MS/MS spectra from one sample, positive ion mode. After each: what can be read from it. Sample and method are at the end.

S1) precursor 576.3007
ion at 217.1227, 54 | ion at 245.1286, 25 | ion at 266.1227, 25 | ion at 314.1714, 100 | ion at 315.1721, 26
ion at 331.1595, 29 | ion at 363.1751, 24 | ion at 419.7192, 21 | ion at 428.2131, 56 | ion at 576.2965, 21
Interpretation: No confident formula. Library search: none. Eluted at 2.2 min.

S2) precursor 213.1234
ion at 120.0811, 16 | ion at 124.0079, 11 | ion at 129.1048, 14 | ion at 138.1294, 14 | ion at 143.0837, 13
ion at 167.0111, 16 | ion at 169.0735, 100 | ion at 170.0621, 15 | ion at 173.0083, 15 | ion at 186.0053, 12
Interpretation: Ion C10H17N2O3+, likely [M+H]+ of C10H16N2O3; structure open. Much of the strong signal is not assigned to this ion. Eluted at 1.9 min.

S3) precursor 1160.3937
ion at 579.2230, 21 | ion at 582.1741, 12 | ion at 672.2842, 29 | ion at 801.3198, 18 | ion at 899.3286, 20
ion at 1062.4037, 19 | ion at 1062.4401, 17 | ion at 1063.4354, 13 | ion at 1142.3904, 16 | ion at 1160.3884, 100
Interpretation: Precursor loses H2O to 1142.3904. No confident formula. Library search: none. Eluted at 1.3 min.

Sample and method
Species: Vibrio mediterranei and Vibrio coralliilyticus
MS platform: maXis
This injection: setting: 20 °C; treatment: coculture; material: bacterial culture; method: C18 reversed phase, ESI positive, maXis Q-TOF
Data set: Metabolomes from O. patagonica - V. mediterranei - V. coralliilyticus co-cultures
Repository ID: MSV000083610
